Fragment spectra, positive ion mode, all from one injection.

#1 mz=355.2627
strong (>30%): 355.2625 [precursor] 337.2505 81.0699 [C6H9+]
medium (5-30%): 95.0854 [C7H11+] 213.1634 [C16H21+ (C8H14O2 lost)] 107.0853 [C8H11+] 133.1010 121.1010 119.0853 [C9H11+] 109.1010 [C8H13+] 93.0697 [C7H9+] 159.1166 [C12H15+ (C12H20O2 lost)] 319.2409 [C24H31+ (2 H2O lost)] 157.1010 [C12H13+ (C12H22O2 lost)] 145.1009 [C11H13+] 147.1165 [C11H15+] 105.0697 [C8H9+] 135.1165
Annotation: The ion is C24H35O2+. Class: Steroids and steroid derivatives. Possibly formed in the source. tR 4.5 min.

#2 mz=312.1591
strong (>30%): 227.0700 [C14H11O3+ (C5H11N lost)] 169.0646 [C12H9O+ (C7H13NO2 lost)] 141.0696 [C11H9+ (C8H13NO3 lost)] 112.0755 [C6H10NO+]
medium (5-30%): 197.0593 [C13H9O2+ (C6H13NO lost)] 312.1590 [precursor] 199.0750 [C13H11O2+ (C6H11NO lost)] 131.0490 [C9H7O+ (C10H15NO2 lost)] 86.0964 [C5H12N+] 161.0594 [C10H9O2+ (C9H13NO lost)] 84.0808 [C5H10N+] 164.1068 [C10H14NO+ (C9H8O2 lost)]
weak (<5%): 103.0541 [C8H7+] 138.0908 187.0745
Annotation: Tentatively Piperettine, O=C(C=CC=CC=Cc1ccc2c(c1)OCO2)N1CCCCC1 or a related isomer (C19H21NO3, [M+H]+). tR 4.5 min.
Ranked candidates for C19H21NO3 [M+H]+: 41% Piperettine, O=C(C=CC=CC=Cc1ccc2c(c1)OCO2)N1CCCCC1; 59% something else

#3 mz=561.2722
strong (>30%): 81.0699 [C6H9+] 561.2700 [precursor] 111.0439 [C6H7O2+] 95.0854 [C7H11+] 109.0283 [C6H5O2+] 93.0697 [C7H9+] 73.0285 [C3H5O2+] 109.1010 [C8H13+] 79.0543 [C6H7+] 121.1011 191.0004 [C6H7O5S+] 261.2211 [C18H29O+] 107.0853 [C8H11+] 335.2570 [C21H35O3+] 85.0284 [C4H5O2+] 127.0387 [C6H7O3+] 132.9953 [C4H5O3S+] 81.0335 [C5H5O+]
Annotation: Tentative composition C27H45O10S+. tR 4.2 min.

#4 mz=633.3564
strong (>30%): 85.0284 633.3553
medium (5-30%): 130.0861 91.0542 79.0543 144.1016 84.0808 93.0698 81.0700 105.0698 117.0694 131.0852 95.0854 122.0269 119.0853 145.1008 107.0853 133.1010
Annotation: Candidate ion formulas, none certain: C34H53N2O7S+ 0.50. Low-mass fragments fit 145.1008 C11H13+, 144.1016 C7H14NO2+, 131.0852 C10H11+, 130.0861 C6H12NO2+, 119.0853 C9H11+, 117.0694 C9H9+, 107.0853 C8H11+, 105.0698 C8H9+, 95.0854 C7H11+, 93.0698 C7H9+, 91.0542 C7H7+, 85.0284 C4H5O2+, 84.0808 C5H10N+, 81.0700 C6H9+, 79.0543 C6H7+. Commonly read as 91.0542 (benzyl or tropylium), though other structures fit. tR 4.3 min.

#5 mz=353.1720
strong (>30%): 353.1720 [precursor] 261.2212 81.0699 [C6H9+]
medium (5-30%): 95.0854 [C7H11+] 93.0698 [C7H9+] 307.1663 [C19H24NaO2+ (CH2O2 lost)] 107.0854 [C8H11+] 121.1009 79.0543 [C6H7+] 135.1165 243.2101 109.1010 [C8H13+] 149.1323 [C11H17+] 131.0854 [C10H11+] 173.1320 [C13H17+ (C7H9NaO4 lost)] 163.1480 [C12H19+ (C8H7NaO4 lost)] 145.1010 [C11H13+] 159.1164 [C12H15+ (C8H11NaO4 lost)]
Annotation: C20H26NaO4+; most likely C20H26O4 as [M+Na]+. No structure assigned. tR 4.7 min.
Ranked candidates for C20H26O4 [M+Na]+: 13% Carnosol, CC(C)c1cc2c(c(O)c1O)C13CCCC(C)(C)C1CC2OC3=O; 87% something else

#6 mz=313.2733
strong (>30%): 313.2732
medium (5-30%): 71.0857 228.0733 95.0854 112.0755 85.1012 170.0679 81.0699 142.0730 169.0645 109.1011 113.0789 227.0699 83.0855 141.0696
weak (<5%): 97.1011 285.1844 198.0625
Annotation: Tentative composition C19H37O3+. This scan alone may not settle the call. tR 4.7 min.

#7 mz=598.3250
strong (>30%): 263.2365 [C18H31O+] 245.2261 [C18H29+] 81.0699 [C6H9+] 95.0854 [C7H11+] 337.2731 [C21H37O3+] 109.1010 [C8H13+]
medium (5-30%): 121.1010 123.1167 161.1322 [C12H17+] 93.0698 [C7H9+] 133.1009 107.0854 [C8H11+] 135.1166 175.1478 [C13H19+] 83.0856 [C6H11+] 163.1479 [C12H19+] 97.1011 [C7H13+] 149.1323 [C11H17+]
Annotation: Tentatively the lipid SQMG 18:2 (C27H48O11S, [M+NH4]+). tR 4.7 min.

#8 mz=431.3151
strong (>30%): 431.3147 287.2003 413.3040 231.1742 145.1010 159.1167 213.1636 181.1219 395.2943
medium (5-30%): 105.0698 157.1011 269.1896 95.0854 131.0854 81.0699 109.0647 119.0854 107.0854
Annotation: Mass differences fit H2O to 413.3040, 2 H2O to 395.2943. Low-mass fragments fit 159.1167 C12H15+, 157.1011 C12H13+, 145.1010 C11H13+, 131.0854 C10H11+, 119.0854 C9H11+, 109.0647 C7H9O+, 107.0854 C8H11+, 105.0698 C8H9+, 95.0854 C7H11+, 81.0699 C6H9+. tR 4.3 min.

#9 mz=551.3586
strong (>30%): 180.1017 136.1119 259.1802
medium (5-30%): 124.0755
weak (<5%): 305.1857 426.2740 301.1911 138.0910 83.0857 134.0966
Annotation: Candidate ion formulas, none certain: C32H47N4O4+ 0.36. Low-mass fragments fit 136.1119 C9H14N+, 124.0755 C7H10NO+. tR 4.3 min.

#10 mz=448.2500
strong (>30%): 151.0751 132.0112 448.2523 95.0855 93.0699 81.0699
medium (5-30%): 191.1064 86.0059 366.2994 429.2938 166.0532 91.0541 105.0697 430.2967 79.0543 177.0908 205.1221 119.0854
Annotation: Candidate ion formulas, none certain: C25H38NO4S+ 0.42. Low-mass fragments fit 119.0854 C9H11+, 105.0697 C8H9+, 95.0855 C7H11+, 93.0699 C7H9+, 91.0541 C7H7+, 81.0699 C6H9+, 79.0543 C6H7+. Commonly read as 91.0541 (benzyl or tropylium), though other structures fit. tR 4.5 min.

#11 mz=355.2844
strong (>30%): 337.2501 81.0700 [C6H9+] 95.0854 [C7H11+] 133.1009 121.1010 107.0854 [C8H11+] 109.1011 [C8H13+] 93.0698 [C7H9+] 213.1635 119.0854 [C9H11+] 105.0698 [C8H9+] 159.1166 [C12H15+ (C9H24O4 lost)]
medium (5-30%): 319.2407 145.1010 [C11H13+] 245.2259 [C18H29+ (C3H10O4 lost)] 147.1165 [C11H15+] 157.1010 [C12H13+ (C9H26O4 lost)] 263.2366 [C18H31O+ (C3H8O3 lost)]
Annotation: C21H39O4+; most likely C21H38O4 as [M+H]+. No structure assigned. tR 4.5 min.

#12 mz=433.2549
strong (>30%): 433.2551 [precursor]
medium (5-30%): 237.2210 [C16H29O+ (C7H9NaO5 lost)] 162.0216 116.0163 331.2236 [C19H32NaO3+ (C4H6O3 lost)] 81.0699 [C6H9+] 144.0110 83.0855 [C6H11+] 95.0857 [C7H11+] 93.0699 [C7H9+] 137.0595 [C8H9O2+] 121.1006 97.1009 [C7H13+]
weak (<5%): 107.0853 [C8H11+] 109.1010 [C8H13+] 135.1163 151.0747 [C9H11O2+] 177.0905 [C11H13O2+]
Annotation: C23H38NaO6+; most likely C23H38O6 as [M+Na]+. No structure assigned. This scan alone may not settle the call. tR 4.3 min.

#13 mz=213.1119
strong (>30%): 141.0544 [C7H9O3+ (C4H8O lost)] 73.0650 [C4H9O+ (C7H8O3 lost)] 213.1118 [precursor] 139.0388 [C7H7O3+ (C4H10O lost)] 109.0283 [C6H5O2+ (C5H12O2 lost)]
medium (5-30%): 81.0335 [C5H5O+ (C6H12O3 lost)] 124.0518 [C7H8O2+•] 97.0648 [C6H9O+ (C5H8O3 lost)] 125.0595 [C7H9O2+ (C4H8O2 lost)] 95.0490 [C6H7O+ (C5H10O3 lost)] 140.0466 111.0440 [C6H7O2+ (C5H10O2 lost)] 113.0596 [C6H9O2+ (C5H8O2 lost)] 97.0282 [C5H5O2+ (C6H12O2 lost)] 195.1376 121.0645 [C8H9O+ (C3H8O3 lost)]
weak (<5%): 71.0493 [C4H7O+ (C7H10O3 lost)] 93.0696 [C7H9+ (C4H8O4 lost)]
Annotation: C11H17O4+; most likely C11H16O4 as [M+H]+. No structure assigned. tR 4.6 min.

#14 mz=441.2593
strong (>30%): 155.0102 [C3H8O5P+] 98.9841 [H4O4P+] 299.2578 [C18H35O3+ (C2H7O5P lost)]
medium (5-30%): 300.2612 173.0208 [C3H10O6P+] 229.0468 [C6H14O7P+] 95.0854 [C7H11+] 97.1012 [C7H13+] 83.0856 [C6H11+] 179.0703 [C10H11O3+] 81.0700 [C6H9+] 71.0857 [C5H11+]
weak (<5%): 111.1169 [C8H15+] 85.1011 109.1009 268.2628 165.0903 269.2707
Annotation: Probably LPG O-14:1, C20H41O8P, as [M+H]+. tR 4.5 min.

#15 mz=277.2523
strong (>30%): 137.0595 81.0335 [C5H5O+ (C14H28 lost)] 81.0699 [C6H9+ (C13H24O lost)] 277.2520 [precursor]
medium (5-30%): 95.0854 [C7H11+ (C12H22O lost)] 93.0698 [C7H9+ (C12H24O lost)] 91.0541 [C7H7+ (C12H26O lost)] 119.0854 [C9H11+ (C10H22O lost)] 79.0543 [C6H7+ (C13H26O lost)] 133.1010 121.1011 147.1166 [C11H15+ (C8H18O lost)] 107.0854 [C8H11+ (C11H22O lost)] 109.0646 [C7H9O+ (C12H24 lost)] 111.0439 105.0697 [C8H9+ (C11H24O lost)] 109.1010 [C8H13+ (C11H20O lost)] 135.1166
Annotation: The ion is C19H33O+. tR 4.5 min.
Ranked candidates for C19H32O [M+H]+: 11% 5alpha-Androstan-3beta-ol, CC12CCCC1C1CCC3CC(O)CCC3(C)C1CC2; 89% something else

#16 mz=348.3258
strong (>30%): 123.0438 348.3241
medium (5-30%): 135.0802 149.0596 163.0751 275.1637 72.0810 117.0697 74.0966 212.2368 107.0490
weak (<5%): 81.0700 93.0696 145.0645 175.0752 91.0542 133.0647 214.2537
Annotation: Tentative composition C23H42NO+. This scan alone may not settle the call. tR 4.4 min.

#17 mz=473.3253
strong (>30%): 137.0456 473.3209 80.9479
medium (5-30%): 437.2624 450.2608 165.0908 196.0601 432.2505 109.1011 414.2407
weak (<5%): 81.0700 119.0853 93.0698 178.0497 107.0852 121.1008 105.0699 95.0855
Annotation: Low-mass fragments fit 137.0456 C5H5N4O+, 109.1011 C8H13+. tR 4.4 min.

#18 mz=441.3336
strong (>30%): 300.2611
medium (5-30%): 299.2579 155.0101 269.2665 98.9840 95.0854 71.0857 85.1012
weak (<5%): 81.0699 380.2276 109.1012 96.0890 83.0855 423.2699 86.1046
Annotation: Tentative composition C27H46NaO3+. This ion alone may not settle the call. tR 4.6 min.

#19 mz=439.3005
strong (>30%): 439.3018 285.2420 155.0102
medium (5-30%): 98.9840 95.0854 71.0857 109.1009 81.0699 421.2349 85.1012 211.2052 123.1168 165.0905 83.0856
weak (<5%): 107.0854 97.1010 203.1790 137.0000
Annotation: Low-mass fragments fit 109.1009 C8H13+, 107.0854 C8H11+, 95.0854 C7H11+, 85.1012 C6H13+, 83.0856 C6H11+, 81.0699 C6H9+, 71.0857 C5H11+. tR 4.2 min.

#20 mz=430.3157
strong (>30%): 151.0751 [C9H11O2+]
medium (5-30%): 81.0335 [C5H5O+] 152.0786 95.0853 [C7H11+] 81.0699 [C6H9+] 195.1376 [C12H19O2+] 317.2471 [C21H33O2+ (C2H11NO4 lost)] 193.1221 [C12H17O2+] 109.1011 [C8H13+] 83.0855 [C6H11+] 79.0543 [C6H7+] 105.0699 [C8H9+] 93.0698 [C7H9+] 95.0490 [C6H7O+] 211.1319 [C12H19O3+] 191.1062 [C12H15O2+] 91.0541 [C7H7+] 131.0853 [C10H11+]
Annotation: C23H44NO6+; most likely C23H40O6 as [M+NH4]+. No structure assigned. tR 4.4 min.

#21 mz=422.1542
strong (>30%): 270.1397 [C16H17FN3+ (C4H8O4S lost)] 422.1538 [precursor]
medium (5-30%): 284.1553 [C17H19FN3+ (C3H6O4S lost)] 344.1762 [C19H23FN3O2+ (CH2O2S lost)] 256.1239 [C15H15FN3+ (C5H10O4S lost)] 242.1085 [C14H13FN3+ (C6H12O4S lost)] 342.1612 [C19H21FN3O2+ (CH4O2S lost)]
weak (<5%): 255.1163 201.0820 282.1394 254.1081 241.0991 328.1445
Annotation: Tentatively CC(C)c1nc(N(C)S(C)(=O)=O)nc(-c2ccc(F)cc2)c1C=CC1OCCO1 or a related isomer (C20H24FN3O4S, [M+H]+). tR 4.4 min.

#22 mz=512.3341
strong (>30%): 104.1068 [C5H14NO+] 184.0731 [C5H15NO4P+] 86.0965 [C5H12N+]
medium (5-30%): 124.9999 [C2H6O4P+] 494.3228 [C24H49NO7P+ (H2O lost)]
weak (<5%): 258.1108 405.4388 257.7740
Annotation: Tentatively the lipid LPC 16:0;O (C24H50NO8P, [M+H]+). tR 4.4 min.

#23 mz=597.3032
strong (>30%): 337.2732 [C21H37O3+] 81.0699 [C6H9+] 98.9840 [H4O4P+]
medium (5-30%): 95.0854 [C7H11+] 155.0101 [C3H8O5P+] 93.0698 [C7H9+] 109.1011 [C8H13+] 79.0542 [C6H7+] 263.2365 [C18H31O+] 107.0852 [C8H11+] 121.1011 83.0855 [C6H11+] 123.1165 119.0852 [C9H11+] 133.1009 109.0281 [C6H5O2+] 91.0542 [C7H7+] 147.1166 [C11H15+]
Annotation: Probably LPI 18:2, C27H49O12P, as [M+H]+. tR 4.4 min.

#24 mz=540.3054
strong (>30%): 104.1068 [C5H14NO+] 481.2305 [C23H39NaO7P+ (C3H9N lost)]
medium (5-30%): 86.0964 [C5H12N+] 146.9811 [C2H5NaO4P+] 540.3030 [precursor]
weak (<5%): 95.0855 [C7H11+] 93.0698 81.0699 335.2596 366.7733 79.0541 165.0905 461.3810 447.9391 411.8394 175.1503 219.2758
Annotation: C26H48NNaO7P+; most likely C26H48NO7P as [M+Na]+. No structure assigned. tR 4.3 min.

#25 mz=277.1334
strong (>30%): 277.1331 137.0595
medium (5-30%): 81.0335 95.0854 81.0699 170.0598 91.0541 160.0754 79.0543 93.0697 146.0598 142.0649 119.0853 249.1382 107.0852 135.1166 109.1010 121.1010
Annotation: The ion is C18H17N2O+. This scan alone may not settle the call. tR 4.6 min.

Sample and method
Organisms in the study include: Homo sapiens, Solanum lycopersicum
Mass spectrometer: Q Exactive
Study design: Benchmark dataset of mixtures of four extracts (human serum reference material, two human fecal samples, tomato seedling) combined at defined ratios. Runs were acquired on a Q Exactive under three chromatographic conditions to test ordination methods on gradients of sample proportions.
Sample metadata: extract: 70/30 methanol/water, SPE; group: mixture percent fecal 1_fecal 2_tomato_serum: 40_20_20_20; method: C18-RTshift chromatography, positive mode, Q Exactive; material: mixture of extracts
Dataset: Gradient benchmark dataset for ordination methods (q-Orbitrap data only)
Accession: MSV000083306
